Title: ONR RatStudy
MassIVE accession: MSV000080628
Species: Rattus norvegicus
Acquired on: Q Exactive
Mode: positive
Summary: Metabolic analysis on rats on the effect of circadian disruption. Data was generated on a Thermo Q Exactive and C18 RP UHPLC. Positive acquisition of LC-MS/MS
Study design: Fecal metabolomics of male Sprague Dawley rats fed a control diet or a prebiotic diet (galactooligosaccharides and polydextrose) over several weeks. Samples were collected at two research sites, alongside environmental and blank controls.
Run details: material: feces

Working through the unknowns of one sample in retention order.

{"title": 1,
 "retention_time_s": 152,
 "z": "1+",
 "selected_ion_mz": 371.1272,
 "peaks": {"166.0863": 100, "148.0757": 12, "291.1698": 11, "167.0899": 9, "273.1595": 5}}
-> Precursor loses SO3 to 291.1698. Tentative formulas, best first: C16H23N2O6S+ (92% of fragment height). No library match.

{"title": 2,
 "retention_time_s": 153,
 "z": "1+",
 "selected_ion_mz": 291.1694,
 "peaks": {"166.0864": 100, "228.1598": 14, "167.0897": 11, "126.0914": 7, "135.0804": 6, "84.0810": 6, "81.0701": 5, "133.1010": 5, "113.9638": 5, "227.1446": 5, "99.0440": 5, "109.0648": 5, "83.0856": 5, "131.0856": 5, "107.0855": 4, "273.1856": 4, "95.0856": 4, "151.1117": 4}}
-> Small ions: 133.1010 C10H13+, 84.0810 C5H10N+, 81.0701 C6H9+. Tentative formulas, best first: C16H23N2O3+ (86% of fragment height). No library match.

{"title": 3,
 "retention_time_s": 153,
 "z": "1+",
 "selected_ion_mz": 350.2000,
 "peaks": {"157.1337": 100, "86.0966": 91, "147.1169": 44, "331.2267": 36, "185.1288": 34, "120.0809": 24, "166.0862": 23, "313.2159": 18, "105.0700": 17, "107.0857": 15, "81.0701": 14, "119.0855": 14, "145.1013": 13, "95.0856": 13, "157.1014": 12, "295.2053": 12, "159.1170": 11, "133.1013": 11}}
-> Small ions: 159.1170 C12H15+, 157.1014 C12H13+, 147.1169 C11H15+, 145.1013 C11H13+, 133.1013 C10H13+, 120.0809 C8H10N+, 119.0855 C9H11+, 107.0857 C8H11+, 105.0700 C8H9+, 95.0856 C7H11+, 86.0966 C5H12N+, 81.0701 C6H9+. No formula scored well. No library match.

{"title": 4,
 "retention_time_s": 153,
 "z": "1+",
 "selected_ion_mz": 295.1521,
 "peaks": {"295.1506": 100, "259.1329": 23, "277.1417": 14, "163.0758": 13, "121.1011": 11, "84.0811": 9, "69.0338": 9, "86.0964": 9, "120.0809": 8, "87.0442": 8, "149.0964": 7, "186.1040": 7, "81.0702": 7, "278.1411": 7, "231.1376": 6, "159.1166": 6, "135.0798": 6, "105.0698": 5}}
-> Precursor loses H2O to 277.1417, CH2O2 + H2O to 231.1376. Small ions: 159.1166 C12H15+, 120.0809 C8H10N+, 105.0698 C8H9+, 87.0442 C4H7O2+, 86.0964 C5H12N+, 84.0811 C5H10N+, 81.0702 C6H9+. No formula scored well. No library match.

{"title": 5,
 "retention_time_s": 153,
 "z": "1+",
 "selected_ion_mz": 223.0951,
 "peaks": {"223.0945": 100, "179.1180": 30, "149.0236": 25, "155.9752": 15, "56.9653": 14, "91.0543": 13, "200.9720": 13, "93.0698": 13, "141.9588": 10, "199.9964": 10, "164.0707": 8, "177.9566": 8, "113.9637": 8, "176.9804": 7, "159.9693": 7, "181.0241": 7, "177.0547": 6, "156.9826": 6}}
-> Small ions: 93.0698 C7H9+, 91.0543 C7H7+. No formula scored well. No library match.

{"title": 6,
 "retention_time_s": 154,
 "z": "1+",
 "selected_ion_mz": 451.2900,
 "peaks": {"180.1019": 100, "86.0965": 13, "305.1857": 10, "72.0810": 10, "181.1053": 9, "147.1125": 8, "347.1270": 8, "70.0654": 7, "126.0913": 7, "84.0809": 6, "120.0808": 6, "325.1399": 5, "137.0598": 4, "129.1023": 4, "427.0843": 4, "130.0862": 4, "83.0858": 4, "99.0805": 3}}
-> Small ions: 147.1125 C6H15N2O2+, 120.0808 C8H10N+, 86.0965 C5H12N+, 84.0809 C5H10N+, 72.0810 C4H10N+, 70.0654 C4H8N+. No formula scored well. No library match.

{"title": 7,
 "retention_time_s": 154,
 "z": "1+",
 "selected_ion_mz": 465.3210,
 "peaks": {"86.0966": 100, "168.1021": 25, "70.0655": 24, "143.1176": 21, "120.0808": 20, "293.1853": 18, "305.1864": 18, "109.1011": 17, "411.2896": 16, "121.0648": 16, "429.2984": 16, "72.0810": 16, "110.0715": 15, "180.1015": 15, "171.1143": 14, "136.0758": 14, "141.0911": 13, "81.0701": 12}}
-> Precursor loses 2 H2O to 429.2984, 3 H2O to 411.2896. Small ions: 120.0808 C8H10N+, 109.1011 C8H13+, 86.0966 C5H12N+, 81.0701 C6H9+, 72.0810 C4H10N+, 70.0655 C4H8N+. No formula scored well. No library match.

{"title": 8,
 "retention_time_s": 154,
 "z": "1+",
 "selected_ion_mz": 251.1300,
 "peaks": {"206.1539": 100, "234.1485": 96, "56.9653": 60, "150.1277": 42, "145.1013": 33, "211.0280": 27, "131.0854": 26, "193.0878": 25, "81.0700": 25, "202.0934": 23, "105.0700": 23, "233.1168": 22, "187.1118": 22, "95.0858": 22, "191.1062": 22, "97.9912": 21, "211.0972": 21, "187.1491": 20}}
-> Small ions: 150.1277 C10H16N+, 145.1013 C11H13+, 131.0854 C10H11+, 105.0700 C8H9+, 95.0858 C7H11+, 81.0700 C6H9+. No formula scored well. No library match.
